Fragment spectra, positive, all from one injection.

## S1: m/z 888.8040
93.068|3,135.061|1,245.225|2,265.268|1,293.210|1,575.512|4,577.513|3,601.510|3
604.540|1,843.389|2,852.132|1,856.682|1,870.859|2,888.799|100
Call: Tentative composition C56H106NO6+.

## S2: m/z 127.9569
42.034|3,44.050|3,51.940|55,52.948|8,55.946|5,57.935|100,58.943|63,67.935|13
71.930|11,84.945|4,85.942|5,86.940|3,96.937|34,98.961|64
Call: Likely inorganic or metal-containing ion. Estimated probability 0.80.

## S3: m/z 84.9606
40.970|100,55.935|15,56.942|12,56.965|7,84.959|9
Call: Likely inorganic or metal-containing ion. Estimated probability 0.80.

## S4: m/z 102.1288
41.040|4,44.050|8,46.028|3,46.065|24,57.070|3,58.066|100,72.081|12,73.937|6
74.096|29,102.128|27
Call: Likely Triethylamine, CCN(CC)CC (C6H15N, [M+H]+). Likely class: Organonitrogen compounds. Estimated probability 0.80.
Ranked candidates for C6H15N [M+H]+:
- 80% Triethylamine, CCN(CC)CC
- 20% other
Fragment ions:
- m/z 41.040 C3H5+ loss of C3H11N
- m/z 44.050 C2H6N+ loss of C4H10
- m/z 46.065 C2H8N+ loss of C4H8
- m/z 58.066 C3H8N+ loss of C3H8
- m/z 72.081 C4H10N+ loss of C2H6
- m/z 74.096 C4H12N+ loss of C2H4
- m/z 102.128 precursor

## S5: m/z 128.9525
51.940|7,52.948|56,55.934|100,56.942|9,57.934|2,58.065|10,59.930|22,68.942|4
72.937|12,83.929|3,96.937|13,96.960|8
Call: Likely inorganic or metal-containing ion. Estimated probability 0.80.

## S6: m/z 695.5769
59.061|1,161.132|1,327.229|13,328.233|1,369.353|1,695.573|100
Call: Probably CE 20:4, C47H76O2, as [M+Na]+. Estimated probability 0.78.
Fragment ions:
- m/z 161.132 C12H17+
- m/z 369.353 C27H45+
- m/z 695.573 precursor

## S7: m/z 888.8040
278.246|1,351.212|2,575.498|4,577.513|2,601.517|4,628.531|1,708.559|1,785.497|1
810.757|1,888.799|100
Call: Tentative composition C56H106NO6+. Likely class: Glycerolipids. Estimated probability 0.84.
Fragment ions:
- m/z 278.246 C18H32NO+
- m/z 575.498 C37H67O4+
- m/z 601.517 C39H69O4+
- m/z 810.757 C50H100NO6+ loss of C6H6
- m/z 888.799 precursor

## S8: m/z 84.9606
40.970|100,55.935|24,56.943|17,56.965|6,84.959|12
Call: Likely inorganic or metal-containing ion. Estimated probability 0.80.

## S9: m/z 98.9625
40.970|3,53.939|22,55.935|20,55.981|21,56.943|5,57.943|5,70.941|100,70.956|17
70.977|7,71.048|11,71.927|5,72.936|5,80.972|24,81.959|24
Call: Likely inorganic or metal-containing ion. Estimated probability 0.80.

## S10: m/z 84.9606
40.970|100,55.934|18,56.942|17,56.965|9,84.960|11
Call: Likely inorganic or metal-containing ion. Estimated probability 0.80.

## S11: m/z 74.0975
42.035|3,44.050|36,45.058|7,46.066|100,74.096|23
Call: Ion formula C4H12N+; adduct and structure open. Likely class: Organonitrogen compounds. A better scan would help confirm this. Estimated probability 0.98.
Fragment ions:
- m/z 44.050 C2H6N+ loss of C2H6
- m/z 46.066 C2H8N+ loss of C2H4
- m/z 74.096 precursor

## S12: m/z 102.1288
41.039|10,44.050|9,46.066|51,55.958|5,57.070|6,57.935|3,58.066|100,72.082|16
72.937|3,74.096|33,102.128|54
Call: Likely Triethylamine, CCN(CC)CC (C6H15N, [M+H]+). Likely class: Organonitrogen compounds. Estimated probability 0.80.
Ranked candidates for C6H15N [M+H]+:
- 80% Triethylamine, CCN(CC)CC
- 20% other
Fragment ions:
- m/z 41.039 C3H5+ loss of C3H11N
- m/z 44.050 C2H6N+ loss of C4H10
- m/z 46.066 C2H8N+ loss of C4H8
- m/z 57.070 C4H9+ loss of C2H7N
- m/z 58.066 C3H8N+ loss of C3H8
- m/z 72.082 C4H10N+ loss of C2H6
- m/z 74.096 C4H12N+ loss of C2H4
- m/z 102.128 precursor

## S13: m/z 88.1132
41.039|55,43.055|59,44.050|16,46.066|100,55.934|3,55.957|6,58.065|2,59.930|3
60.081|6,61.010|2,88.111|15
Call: C5H14N+; most likely C5H13N as [M+H]+. No structure assigned. Likely class: Organonitrogen compounds. Estimated probability 0.89.
Ranked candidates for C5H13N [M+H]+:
- 16% N-ethylpropan-1-amine, CCCNCC
- 8% N,N-dimethylpropan-1-amine, CCCN(C)C
- 4% N-ethylpropan-2-amine, CCNC(C)C
- 3% methanidyl-methyl-propan-2-ylazanium, [CH2-][NH+](C)C(C)C
- 69% other
Fragment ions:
- m/z 41.039 C3H5+ loss of C2H9N
- m/z 43.055 C3H7+ loss of C2H7N
- m/z 44.050 C2H6N+ loss of C3H8
- m/z 46.066 C2H8N+ loss of C3H6
- m/z 60.081 C3H10N+ loss of C2H4
- m/z 88.111 precursor

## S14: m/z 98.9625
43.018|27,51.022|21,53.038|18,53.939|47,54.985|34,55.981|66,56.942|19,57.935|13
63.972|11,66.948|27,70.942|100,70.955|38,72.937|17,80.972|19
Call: Likely inorganic or metal-containing ion. Estimated probability 0.80.

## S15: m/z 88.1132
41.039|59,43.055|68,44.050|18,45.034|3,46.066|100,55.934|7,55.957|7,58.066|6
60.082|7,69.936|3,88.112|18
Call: C5H14N+; most likely C5H13N as [M+H]+. No structure assigned. Likely class: Organonitrogen compounds. Estimated probability 0.89.
Ranked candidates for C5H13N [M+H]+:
- 16% N-ethylpropan-1-amine, CCCNCC
- 8% N,N-dimethylpropan-1-amine, CCCN(C)C
- 4% N-ethylpropan-2-amine, CCNC(C)C
- 3% methanidyl-methyl-propan-2-ylazanium, [CH2-][NH+](C)C(C)C
- 69% other
Fragment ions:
- m/z 41.039 C3H5+ loss of C2H9N
- m/z 43.055 C3H7+ loss of C2H7N
- m/z 44.050 C2H6N+ loss of C3H8
- m/z 46.066 C2H8N+ loss of C3H6
- m/z 58.066 C3H8N+ loss of C2H6
- m/z 60.082 C3H10N+ loss of C2H4
- m/z 88.112 precursor

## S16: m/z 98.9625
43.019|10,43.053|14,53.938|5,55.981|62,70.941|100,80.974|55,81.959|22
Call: Likely inorganic or metal-containing ion. Estimated probability 0.80.

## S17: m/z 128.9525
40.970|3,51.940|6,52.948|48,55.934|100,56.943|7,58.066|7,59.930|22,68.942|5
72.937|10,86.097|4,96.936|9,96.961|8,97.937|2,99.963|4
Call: Likely inorganic or metal-containing ion. Estimated probability 0.80.

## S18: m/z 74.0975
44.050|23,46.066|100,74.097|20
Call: Ion formula C4H12N+; adduct and structure open. Likely class: Organonitrogen compounds. Estimated probability 1.00.
Fragment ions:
- m/z 44.050 C2H6N+ loss of C2H6
- m/z 46.066 C2H8N+ loss of C2H4
- m/z 74.097 precursor

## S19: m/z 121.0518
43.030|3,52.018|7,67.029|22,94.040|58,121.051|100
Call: Likely Purine, c1ncc2nc[nH]c2n1 (C5H4N4, [M+H]+). Estimated probability 0.86.
Ranked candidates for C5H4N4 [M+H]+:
- 86% Purine, c1ncc2nc[nH]c2n1
- 14% other
Fragment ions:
- m/z 52.018 C3H2N+ loss of C2H3N3
- m/z 67.029 C3H3N2+ loss of C2H2N2
- m/z 94.040 C4H4N3+ loss of HCN
- m/z 121.051 precursor

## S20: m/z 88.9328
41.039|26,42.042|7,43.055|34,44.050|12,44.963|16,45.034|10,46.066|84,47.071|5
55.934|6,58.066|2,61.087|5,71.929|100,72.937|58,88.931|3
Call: Probably not a sample metabolite as such: iron adduct ion, FeHO2+. Estimated probability 0.97.

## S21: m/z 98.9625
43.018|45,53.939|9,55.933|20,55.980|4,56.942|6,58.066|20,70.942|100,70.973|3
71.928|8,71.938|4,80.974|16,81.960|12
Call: Likely inorganic or metal-containing ion. Estimated probability 0.80.

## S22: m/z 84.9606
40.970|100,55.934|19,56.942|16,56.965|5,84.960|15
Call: Likely inorganic or metal-containing ion. Estimated probability 0.80.

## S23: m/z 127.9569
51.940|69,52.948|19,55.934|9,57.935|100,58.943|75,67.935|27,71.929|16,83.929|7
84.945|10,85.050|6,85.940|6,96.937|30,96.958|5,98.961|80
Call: Likely inorganic or metal-containing ion. Estimated probability 0.80.

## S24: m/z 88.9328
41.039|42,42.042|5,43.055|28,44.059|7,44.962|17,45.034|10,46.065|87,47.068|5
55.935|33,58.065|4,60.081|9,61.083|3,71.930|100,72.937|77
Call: Probably not a sample metabolite as such: iron adduct ion, FeHO2+. Estimated probability 0.97.

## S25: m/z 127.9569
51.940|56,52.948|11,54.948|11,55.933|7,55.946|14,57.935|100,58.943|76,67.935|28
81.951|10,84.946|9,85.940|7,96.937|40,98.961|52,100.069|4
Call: Likely inorganic or metal-containing ion. Estimated probability 0.80.

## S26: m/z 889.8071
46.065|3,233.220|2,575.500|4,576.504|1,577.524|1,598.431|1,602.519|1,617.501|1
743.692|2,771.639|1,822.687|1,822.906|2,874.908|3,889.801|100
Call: Tentative composition C56H106NO6+. What was isolated is the M+1 isotope of that ion.

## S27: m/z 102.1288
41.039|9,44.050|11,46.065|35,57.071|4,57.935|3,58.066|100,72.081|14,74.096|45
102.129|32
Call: Likely Triethylamine, CCN(CC)CC (C6H15N, [M+H]+). Likely class: Organonitrogen compounds. Estimated probability 0.80.
Ranked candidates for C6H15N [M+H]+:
- 80% Triethylamine, CCN(CC)CC
- 20% other
Fragment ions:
- m/z 41.039 C3H5+ loss of C3H11N
- m/z 44.050 C2H6N+ loss of C4H10
- m/z 46.065 C2H8N+ loss of C4H8
- m/z 57.071 C4H9+ loss of C2H7N
- m/z 58.066 C3H8N+ loss of C3H8
- m/z 72.081 C4H10N+ loss of C2H6
- m/z 74.096 C4H12N+ loss of C2H4
- m/z 102.129 precursor

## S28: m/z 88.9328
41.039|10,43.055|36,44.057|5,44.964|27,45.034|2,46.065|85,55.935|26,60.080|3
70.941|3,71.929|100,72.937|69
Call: Probably not a sample metabolite as such: iron adduct ion, FeHO2+. Estimated probability 0.97.

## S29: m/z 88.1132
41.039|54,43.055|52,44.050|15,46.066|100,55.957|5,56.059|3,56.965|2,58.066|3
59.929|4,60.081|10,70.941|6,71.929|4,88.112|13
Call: C5H14N+; most likely C5H13N as [M+H]+. No structure assigned. Likely class: Organonitrogen compounds. Estimated probability 0.89.
Ranked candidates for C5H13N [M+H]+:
- 16% N-ethylpropan-1-amine, CCCNCC
- 8% N,N-dimethylpropan-1-amine, CCCN(C)C
- 4% N-ethylpropan-2-amine, CCNC(C)C
- 3% methanidyl-methyl-propan-2-ylazanium, [CH2-][NH+](C)C(C)C
- 69% other
Fragment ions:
- m/z 41.039 C3H5+ loss of C2H9N
- m/z 43.055 C3H7+ loss of C2H7N
- m/z 44.050 C2H6N+ loss of C3H8
- m/z 46.066 C2H8N+ loss of C3H6
- m/z 60.081 C3H10N+ loss of C2H4
- m/z 88.112 precursor

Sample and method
Species: Homo sapiens
Acquired on: 6545 Q-TOF LC/MS
Study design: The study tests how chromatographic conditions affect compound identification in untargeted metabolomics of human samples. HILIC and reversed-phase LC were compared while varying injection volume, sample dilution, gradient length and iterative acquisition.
Sample: dose: 25 uL injection
Dataset: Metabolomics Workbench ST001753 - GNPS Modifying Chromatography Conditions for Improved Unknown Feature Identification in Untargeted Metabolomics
Tags: GNPS
